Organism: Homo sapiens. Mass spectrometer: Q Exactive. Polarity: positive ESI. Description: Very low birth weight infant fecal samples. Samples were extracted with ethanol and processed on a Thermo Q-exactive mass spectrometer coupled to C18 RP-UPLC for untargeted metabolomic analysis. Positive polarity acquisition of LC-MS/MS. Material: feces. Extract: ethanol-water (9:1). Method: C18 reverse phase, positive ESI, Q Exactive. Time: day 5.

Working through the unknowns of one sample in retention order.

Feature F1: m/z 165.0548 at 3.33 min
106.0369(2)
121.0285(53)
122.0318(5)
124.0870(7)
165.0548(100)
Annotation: Ion formula probably C9H9O3+.
Peaks: m/z 165.0548 precursor; m/z 121.0285 C7H5O2+ loss of C2H4O

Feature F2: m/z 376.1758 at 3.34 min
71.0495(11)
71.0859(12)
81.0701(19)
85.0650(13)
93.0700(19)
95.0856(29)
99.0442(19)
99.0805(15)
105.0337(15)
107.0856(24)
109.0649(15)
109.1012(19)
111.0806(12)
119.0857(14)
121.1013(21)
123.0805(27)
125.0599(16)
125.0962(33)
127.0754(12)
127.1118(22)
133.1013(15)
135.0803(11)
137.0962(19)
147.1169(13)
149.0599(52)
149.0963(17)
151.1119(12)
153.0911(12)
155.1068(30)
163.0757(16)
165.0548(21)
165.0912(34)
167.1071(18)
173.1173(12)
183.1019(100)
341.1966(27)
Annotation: Ion formula probably C20H26NO6+. A better scan would help confirm this.
Peaks: m/z 183.1019 C10H15O3+; m/z 173.1173 C9H17O3+; m/z 167.1071 C10H15O2+; m/z 165.0912 C10H13O2+; m/z 165.0548 C9H9O3+; m/z 163.0757 C10H11O2+; m/z 155.1068 C9H15O2+; m/z 153.0911 C9H13O2+; m/z 151.1119 C10H15O+; m/z 149.0963 C10H13O+; m/z 149.0599 C9H9O2+; m/z 147.1169 C11H15+; m/z 137.0962 C9H13O+; m/z 135.0803 C9H11O+; m/z 133.1013 C10H13+; m/z 127.1118 C8H15O+; m/z 127.0754 C7H11O2+; m/z 125.0962 C8H13O+; m/z 125.0599 C7H9O2+; m/z 123.0805 C8H11O+; m/z 121.1013 C9H13+; m/z 119.0857 C9H11+; m/z 111.0806 C7H11O+; m/z 109.1012 C8H13+; m/z 109.0649 C7H9O+; m/z 107.0856 C8H11+; m/z 105.0337 C7H5O+; m/z 99.0805 C6H11O+; m/z 99.0442 C5H7O2+; m/z 95.0856 C7H11+; m/z 93.0700 C7H9+; m/z 85.0650 C5H9O+; m/z 81.0701 C6H9+; m/z 71.0859 C5H11+; m/z 71.0495 C4H7O+

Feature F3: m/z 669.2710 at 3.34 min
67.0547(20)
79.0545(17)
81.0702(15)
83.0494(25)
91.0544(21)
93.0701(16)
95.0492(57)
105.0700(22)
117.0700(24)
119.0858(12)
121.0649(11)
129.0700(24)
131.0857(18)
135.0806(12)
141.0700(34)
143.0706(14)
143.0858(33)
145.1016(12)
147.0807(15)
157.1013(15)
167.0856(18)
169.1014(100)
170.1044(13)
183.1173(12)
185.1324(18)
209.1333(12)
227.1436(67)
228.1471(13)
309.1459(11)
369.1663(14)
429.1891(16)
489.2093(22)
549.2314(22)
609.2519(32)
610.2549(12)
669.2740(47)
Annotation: C30H46NaO15+; most likely C30H46O15 as [M+Na]+. No structure assigned. Another ion of the same compound would help confirm this.
Peaks: m/z 669.2740 precursor; m/z 609.2519 C28H42NaO13+ loss of C2H4O2; m/z 489.2093 C24H34NaO9+; m/z 429.1891 C22H30NaO7+; m/z 369.1663 C20H26NaO5+; m/z 309.1459 C18H22NaO3+; m/z 227.1436 C16H19O+; m/z 209.1333 C16H17+; m/z 185.1324 C14H17+; m/z 183.1173 C14H15+; m/z 169.1014 C13H13+; m/z 167.0856 C13H11+; m/z 157.1013 C12H13+; m/z 147.0807 C10H11O+; m/z 145.1016 C11H13+; m/z 143.0858 C11H11+; m/z 143.0706 C7H11O3+; m/z 141.0700 C11H9+; m/z 135.0806 C9H11O+; m/z 131.0857 C10H11+; m/z 129.0700 C10H9+; m/z 121.0649 C8H9O+; m/z 119.0858 C9H11+; m/z 117.0700 C9H9+; m/z 105.0700 C8H9+; m/z 95.0492 C6H7O+; m/z 93.0701 C7H9+; m/z 91.0544 C7H7+; m/z 83.0494 C5H7O+; m/z 81.0702 C6H9+; m/z 79.0545 C6H7+; m/z 67.0547 C5H7+

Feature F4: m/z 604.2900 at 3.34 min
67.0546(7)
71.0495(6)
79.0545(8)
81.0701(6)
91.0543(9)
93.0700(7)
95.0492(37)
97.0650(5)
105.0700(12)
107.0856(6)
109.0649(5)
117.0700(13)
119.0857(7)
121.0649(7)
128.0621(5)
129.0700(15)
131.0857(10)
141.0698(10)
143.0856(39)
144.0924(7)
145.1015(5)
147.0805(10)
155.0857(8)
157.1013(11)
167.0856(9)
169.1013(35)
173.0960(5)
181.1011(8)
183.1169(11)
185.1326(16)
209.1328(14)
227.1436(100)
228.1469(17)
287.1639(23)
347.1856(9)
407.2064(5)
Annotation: By mass alone: 169.1013 C13H13+, 157.1013 C12H13+, 155.0857 C12H11+, 145.1015 C11H13+, 143.0856 C11H11+, 141.0698 C11H9+, 131.0857 C10H11+, 129.0700 C10H9+, 121.0649 C8H9O+, 119.0857 C9H11+, 117.0700 C9H9+, 107.0856 C8H11+, 105.0700 C8H9+, 97.0650 C6H9O+, 93.0700 C7H9+, 91.0543 C7H7+, 81.0701 C6H9+, 79.0545 C6H7+, 71.0495 C4H7O+, 67.0546 C5H7+. Formula candidates: C35H42NO8+, score 0.27. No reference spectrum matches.

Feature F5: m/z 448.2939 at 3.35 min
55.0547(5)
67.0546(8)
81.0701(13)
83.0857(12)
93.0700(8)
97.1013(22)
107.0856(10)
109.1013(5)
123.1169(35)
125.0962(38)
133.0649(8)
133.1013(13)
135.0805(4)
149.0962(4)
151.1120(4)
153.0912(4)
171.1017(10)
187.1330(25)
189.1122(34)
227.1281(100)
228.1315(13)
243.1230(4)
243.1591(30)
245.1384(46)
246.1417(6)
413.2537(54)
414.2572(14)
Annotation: By mass alone: 133.1013 C10H13+, 123.1169 C9H15+, 109.1013 C8H13+, 107.0856 C8H11+, 97.1013 C7H13+, 93.0700 C7H9+, 83.0857 C6H11+, 81.0701 C6H9+, 67.0546 C5H7+, 55.0547 C4H7+. Formula: undetermined. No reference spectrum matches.

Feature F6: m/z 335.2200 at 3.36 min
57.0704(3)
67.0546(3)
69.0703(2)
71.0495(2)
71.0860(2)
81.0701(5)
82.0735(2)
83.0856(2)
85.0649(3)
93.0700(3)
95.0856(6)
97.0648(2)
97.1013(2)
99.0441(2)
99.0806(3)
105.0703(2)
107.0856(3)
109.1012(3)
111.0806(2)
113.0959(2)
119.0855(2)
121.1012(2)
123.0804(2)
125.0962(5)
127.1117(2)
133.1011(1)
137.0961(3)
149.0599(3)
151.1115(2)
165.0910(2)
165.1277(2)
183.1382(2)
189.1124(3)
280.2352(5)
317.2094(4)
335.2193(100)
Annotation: Ion formula probably C18H32NaO4+.
Peaks: m/z 335.2193 precursor; m/z 317.2094 C18H30NaO3+ loss of H2O; m/z 189.1124 C9H17O4+; m/z 183.1382 C11H19O2+; m/z 165.1277 C11H17O+; m/z 165.0910 C10H13O2+; m/z 151.1115 C10H15O+; m/z 149.0599 C9H9O2+; m/z 137.0961 C9H13O+; m/z 133.1011 C10H13+; m/z 127.1117 C8H15O+; m/z 125.0962 C8H13O+; m/z 123.0804 C8H11O+; m/z 121.1012 C9H13+; m/z 119.0855 C9H11+; m/z 113.0959 C7H13O+; m/z 111.0806 C7H11O+; m/z 109.1012 C8H13+; m/z 107.0856 C8H11+; m/z 105.0703 C8H9+; m/z 99.0806 C6H11O+; m/z 99.0441 C5H7O2+; m/z 97.1013 C7H13+; m/z 97.0648 C6H9O+; m/z 95.0856 C7H11+; m/z 93.0700 C7H9+; m/z 85.0649 C5H9O+; m/z 83.0856 C6H11+; m/z 81.0701 C6H9+; m/z 71.0860 C5H11+; m/z 71.0495 C4H7O+; m/z 69.0703 C5H9+; m/z 67.0546 C5H7+; m/z 57.0704 C4H9+

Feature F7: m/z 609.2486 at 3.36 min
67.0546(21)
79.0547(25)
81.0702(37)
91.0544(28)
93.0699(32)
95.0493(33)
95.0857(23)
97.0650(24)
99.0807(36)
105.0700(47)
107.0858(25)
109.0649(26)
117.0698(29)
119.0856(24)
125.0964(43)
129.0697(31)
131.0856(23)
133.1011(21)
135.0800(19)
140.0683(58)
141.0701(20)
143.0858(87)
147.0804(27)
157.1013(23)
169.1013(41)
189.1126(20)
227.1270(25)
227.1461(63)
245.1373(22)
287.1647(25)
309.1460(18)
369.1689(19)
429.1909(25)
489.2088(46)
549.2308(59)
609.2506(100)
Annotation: Ion formula probably C28H42NaO13+.
Peaks: m/z 609.2506 precursor; m/z 549.2308 C26H38NaO11+ loss of C2H4O2; m/z 489.2088 C24H34NaO9+; m/z 429.1909 C22H30NaO7+; m/z 369.1689 C20H26NaO5+; m/z 309.1460 C18H22NaO3+; m/z 287.1647 C18H23O3+; m/z 227.1270 C12H19O4+; m/z 189.1126 C9H17O4+; m/z 169.1013 C13H13+; m/z 157.1013 C12H13+; m/z 147.0804 C10H11O+; m/z 143.0858 C11H11+; m/z 135.0800 C9H11O+; m/z 133.1011 C10H13+; m/z 131.0856 C10H11+; m/z 129.0697 C10H9+; m/z 125.0964 C8H13O+; m/z 119.0856 C9H11+; m/z 117.0698 C9H9+; m/z 109.0649 C7H9O+; m/z 107.0858 C8H11+; m/z 105.0700 C8H9+; m/z 99.0807 C6H11O+; m/z 97.0650 C6H9O+; m/z 95.0857 C7H11+; m/z 95.0493 C6H7O+; m/z 93.0699 C7H9+; m/z 91.0544 C7H7+; m/z 81.0702 C6H9+; m/z 79.0547 C6H7+; m/z 67.0546 C5H7+

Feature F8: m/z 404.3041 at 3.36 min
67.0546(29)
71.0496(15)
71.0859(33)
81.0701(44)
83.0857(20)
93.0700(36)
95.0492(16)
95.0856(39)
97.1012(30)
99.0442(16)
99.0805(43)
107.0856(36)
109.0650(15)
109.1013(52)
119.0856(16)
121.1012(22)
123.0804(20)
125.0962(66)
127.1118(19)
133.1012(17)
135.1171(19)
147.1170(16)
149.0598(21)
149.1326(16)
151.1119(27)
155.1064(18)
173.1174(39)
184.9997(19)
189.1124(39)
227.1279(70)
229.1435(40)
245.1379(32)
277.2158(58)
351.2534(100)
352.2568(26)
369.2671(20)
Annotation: Neutral losses: H2O + NH3 to 369.2671. By mass alone: 151.1119 C10H15O+, 149.1326 C11H17+, 147.1170 C11H15+, 135.1171 C10H15+, 133.1012 C10H13+, 121.1012 C9H13+, 119.0856 C9H11+, 109.1013 C8H13+, 109.0650 C7H9O+, 107.0856 C8H11+, 99.0442 C5H7O2+, 97.1012 C7H13+, 95.0856 C7H11+, 93.0700 C7H9+, 83.0857 C6H11+, 81.0701 C6H9+, 71.0859 C5H11+, 71.0496 C4H7O+, 67.0546 C5H7+. Formula: undetermined. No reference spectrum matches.
